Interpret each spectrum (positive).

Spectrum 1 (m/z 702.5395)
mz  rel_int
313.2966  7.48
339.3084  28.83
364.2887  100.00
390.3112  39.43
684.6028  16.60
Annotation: Ion formula probably C39H77NO7P+. A better scan would help confirm this. Estimated probability 0.70. RT 1295 s.
Annotated peaks: 390.3112 = C21H45NO3P+

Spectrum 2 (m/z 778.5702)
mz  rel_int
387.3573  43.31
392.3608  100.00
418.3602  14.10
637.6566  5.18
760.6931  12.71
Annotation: Composition C45H81NO7P+; not identified further. A better scan would help confirm this. Some main peaks are unassigned, so the spectrum may be mixed. RT 1307 s.

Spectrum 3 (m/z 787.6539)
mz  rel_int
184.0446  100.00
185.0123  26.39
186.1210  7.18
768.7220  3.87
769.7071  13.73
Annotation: Ion formula probably C45H90N2O6P+. What was isolated is the M+2 isotope of that ion. RT 1309 s.

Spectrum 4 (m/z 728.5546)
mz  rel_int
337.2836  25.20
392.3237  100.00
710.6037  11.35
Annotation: Ion formula probably C41H79NO7P+. A better scan would help confirm this. RT 1314 s.

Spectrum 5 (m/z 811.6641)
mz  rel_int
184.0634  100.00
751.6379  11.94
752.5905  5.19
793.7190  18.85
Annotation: A weak lead: SM 42:3;O2, C47H91N2O6P, [M+H]+. Estimated probability 0.70. RT 1333 s.
Annotated peaks: 752.5905 = C44H83NO6P+ (C3H9N lost)

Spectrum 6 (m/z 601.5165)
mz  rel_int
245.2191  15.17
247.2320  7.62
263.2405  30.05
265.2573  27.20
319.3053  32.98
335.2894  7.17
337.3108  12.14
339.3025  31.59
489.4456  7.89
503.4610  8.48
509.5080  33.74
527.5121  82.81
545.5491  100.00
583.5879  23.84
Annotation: Ion formula probably C39H69O4+. Some main peaks are unassigned, so the spectrum may be mixed. RT 1337 s.

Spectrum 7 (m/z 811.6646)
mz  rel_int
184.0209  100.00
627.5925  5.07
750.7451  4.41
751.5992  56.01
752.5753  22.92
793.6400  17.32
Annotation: Ion formula probably C47H92N2O6P+. A better scan would help confirm this. Some main peaks are unassigned, so the spectrum may be mixed. RT 1343 s.

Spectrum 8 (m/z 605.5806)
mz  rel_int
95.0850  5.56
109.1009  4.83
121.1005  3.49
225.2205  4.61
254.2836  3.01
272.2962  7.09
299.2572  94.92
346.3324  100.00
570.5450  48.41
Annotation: Losses from the precursor: H2O + NH3 to 570.5450. Fragments with one fitting formula: 95.0850 C7H11+. RT 1349 s.

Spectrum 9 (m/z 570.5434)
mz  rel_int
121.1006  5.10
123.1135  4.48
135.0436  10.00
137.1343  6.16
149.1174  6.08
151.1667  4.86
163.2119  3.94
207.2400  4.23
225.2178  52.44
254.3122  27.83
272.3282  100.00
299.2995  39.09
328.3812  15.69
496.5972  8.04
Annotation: Ion formula probably C35H72NO4+. Some main peaks are unassigned, so the spectrum may be mixed. RT 1350 s.

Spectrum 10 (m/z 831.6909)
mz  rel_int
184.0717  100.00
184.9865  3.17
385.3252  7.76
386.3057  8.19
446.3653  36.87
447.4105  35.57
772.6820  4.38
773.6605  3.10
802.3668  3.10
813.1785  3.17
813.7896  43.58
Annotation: Ion formula probably C47H96N2O7P+. Estimated probability 0.73. RT 1353 s.
Annotated peaks: 386.3057 = C25H40NO2+; 184.0717 = C9H12O4+•

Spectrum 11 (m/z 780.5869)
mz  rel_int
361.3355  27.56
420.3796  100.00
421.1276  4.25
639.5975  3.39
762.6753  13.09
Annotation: Ion formula probably C45H83NO7P+. A better scan would help confirm this. RT 1374 s.

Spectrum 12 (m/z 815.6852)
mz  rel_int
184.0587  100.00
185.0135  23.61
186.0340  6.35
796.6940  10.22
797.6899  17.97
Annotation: Ion formula probably C47H94N2O6P+. What was isolated is the M+2 isotope of that ion. RT 1380 s.

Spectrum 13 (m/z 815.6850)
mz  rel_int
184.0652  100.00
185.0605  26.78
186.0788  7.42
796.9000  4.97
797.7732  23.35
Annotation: A weak lead: SM 42:2;O2, C47H93N2O6P, [M+H]+. What was isolated is the M+2 isotope of that ion. Estimated probability 0.61. RT 1391 s.

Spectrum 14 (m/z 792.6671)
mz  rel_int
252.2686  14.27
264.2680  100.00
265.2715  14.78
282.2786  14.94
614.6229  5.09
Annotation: Probably HexCer 42:2;O2, C48H91NO8, as [M+H-H2O]+. Estimated probability 0.81. RT 1398 s.
Annotated peaks: 614.6229 = C42H80NO+; 282.2786 = C18H36NO+; 264.2680 = C18H34N+; 252.2686 = C17H34N+

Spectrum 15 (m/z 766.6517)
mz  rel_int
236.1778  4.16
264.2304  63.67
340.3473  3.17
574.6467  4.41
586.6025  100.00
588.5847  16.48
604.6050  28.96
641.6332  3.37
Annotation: Ion C46H88NO7+, likely [M+H-H2O]+ of C46H89NO8; structure open. A better scan would help confirm this. Estimated probability 0.92. RT 1403 s.
Annotated peaks: 264.2304 = C17H30NO+

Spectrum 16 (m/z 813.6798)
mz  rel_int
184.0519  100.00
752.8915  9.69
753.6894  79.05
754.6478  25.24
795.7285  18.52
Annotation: Probably SM 42:2;O2, C47H93N2O6P, as [M+H]+. A better scan would help confirm this. Estimated probability 0.80. RT 1410 s.
Annotated peaks: 754.6478 = C45H89NO5P+ (C2H5NO lost)

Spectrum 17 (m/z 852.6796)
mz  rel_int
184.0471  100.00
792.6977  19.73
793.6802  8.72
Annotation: Ion formula probably C50H95NO7P+. A better scan would help confirm this. Some main peaks are unassigned, so the spectrum may be mixed. RT 1428 s.

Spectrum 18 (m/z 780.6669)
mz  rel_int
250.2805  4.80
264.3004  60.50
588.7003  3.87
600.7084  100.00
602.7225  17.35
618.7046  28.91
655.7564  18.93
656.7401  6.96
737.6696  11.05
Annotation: Composition C47H90NO7+; not identified further. A better scan would help confirm this. Some main peaks are unassigned, so the spectrum may be mixed. RT 1434 s.

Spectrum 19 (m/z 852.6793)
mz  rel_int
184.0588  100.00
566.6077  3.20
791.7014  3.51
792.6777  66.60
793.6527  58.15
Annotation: Ion formula probably C50H95NO7P+. A better scan would help confirm this. RT 1439 s.

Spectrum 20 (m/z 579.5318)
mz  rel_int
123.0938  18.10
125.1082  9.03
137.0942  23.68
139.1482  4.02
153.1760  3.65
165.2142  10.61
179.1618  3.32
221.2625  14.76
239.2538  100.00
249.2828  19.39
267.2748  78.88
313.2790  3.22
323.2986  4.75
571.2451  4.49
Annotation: Composition C37H71O4+; not identified further. A better scan would help confirm this. RT 1441 s.

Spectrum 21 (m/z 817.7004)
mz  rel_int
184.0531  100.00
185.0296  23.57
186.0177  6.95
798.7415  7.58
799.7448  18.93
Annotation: Ion formula probably C47H96N2O6P+. What was isolated is the M+2 isotope of that ion. RT 1443 s.

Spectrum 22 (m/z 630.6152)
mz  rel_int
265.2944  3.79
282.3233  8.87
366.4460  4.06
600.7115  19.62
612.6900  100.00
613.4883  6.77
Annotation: Composition C42H80NO2+; not identified further. A better scan would help confirm this. Some main peaks are unassigned, so the spectrum may be mixed. RT 1453 s.

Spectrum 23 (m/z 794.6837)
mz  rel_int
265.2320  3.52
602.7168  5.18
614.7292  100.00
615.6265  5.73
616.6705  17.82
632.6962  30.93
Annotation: Composition C48H92NO7+; not identified further. A better scan would help confirm this. Some main peaks are unassigned, so the spectrum may be mixed. RT 1455 s.

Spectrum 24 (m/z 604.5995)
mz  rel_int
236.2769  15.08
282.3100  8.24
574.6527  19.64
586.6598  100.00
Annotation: Ion formula probably C40H78NO2+. A better scan would help confirm this. Some main peaks are unassigned, so the spectrum may be mixed. RT 1458 s.

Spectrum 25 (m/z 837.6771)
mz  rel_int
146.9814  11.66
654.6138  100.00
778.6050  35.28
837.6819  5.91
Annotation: Probably SM 42:1;O2, C47H95N2O6P, as [M+Na]+. Estimated probability 0.83. RT 1462 s.
Annotated peaks: 837.6819 = C47H95N2NaO6P+ (precursor); 778.6050 = C44H86NNaO6P+ (C3H9N lost); 146.9814 = C2H5NaO4P+

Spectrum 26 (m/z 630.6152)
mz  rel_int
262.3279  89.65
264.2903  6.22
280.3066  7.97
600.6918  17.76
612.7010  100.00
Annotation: Composition C42H80NO2+; not identified further. A better scan would help confirm this. Some main peaks are unassigned, so the spectrum may be mixed. RT 1465 s.

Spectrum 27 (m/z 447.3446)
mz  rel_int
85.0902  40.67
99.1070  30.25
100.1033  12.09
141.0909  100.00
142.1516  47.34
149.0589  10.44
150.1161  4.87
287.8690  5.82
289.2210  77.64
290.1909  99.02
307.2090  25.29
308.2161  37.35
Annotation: Ion formula probably C28H47O4+. Some main peaks are unassigned, so the spectrum may be mixed. RT 1470 s.

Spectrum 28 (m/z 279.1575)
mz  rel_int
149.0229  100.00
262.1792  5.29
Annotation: Ion C16H23O4+, likely [M+H]+ of C16H22O4; structure open. Likely class: Benzene and substituted derivatives. Estimated probability 0.98. RT 1477 s.
Annotated peaks: 149.0229 = C8H5O3+
Possible structures for C16H22O4 [M+H]+ (probability): 0.30 Dibutyl phthalate, CCCCOC(=O)c1ccccc1C(=O)OCCCC; 0.11 Diisobutyl phthalate, CC(C)COC(=O)c1ccccc1C(=O)OCC(C)C; 0.07 MEHP, CCCCC(CC)COC(=O)c1ccccc1C(=O)O; 0.05 Octyl hydrogen phthalate, CCCCCCCCOC(=O)c1ccccc1C(=O)O; 0.47 something else

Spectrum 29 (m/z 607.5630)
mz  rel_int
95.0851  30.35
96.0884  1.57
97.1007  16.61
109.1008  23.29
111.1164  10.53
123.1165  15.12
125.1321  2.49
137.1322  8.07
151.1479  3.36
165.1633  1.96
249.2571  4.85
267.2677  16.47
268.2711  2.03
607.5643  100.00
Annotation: Composition C39H75O4+; not identified further. Likely class: Glycerolipids. Estimated probability 1.00. RT 1489 s.
Annotated peaks: 607.5643 = C39H75O4+ (precursor); 267.2677 = C18H35O+; 249.2571 = C18H33+; 165.1633 = C12H21+; 151.1479 = C11H19+; 137.1322 = C10H17+; 125.1321 = C9H17+; 123.1165 = C9H15+; 111.1164 = C8H15+; 109.1008 = C8H13+; 97.1007 = C7H13+; 95.0851 = C7H11+

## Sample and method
Source: Homo sapiens
Instrument: LTQ Velos ETD
Run details: clinical group: undiagnosed disease network participant (proband or relative); material: blood plasma; method: LC-MS/MS lipidomics positive mode
Data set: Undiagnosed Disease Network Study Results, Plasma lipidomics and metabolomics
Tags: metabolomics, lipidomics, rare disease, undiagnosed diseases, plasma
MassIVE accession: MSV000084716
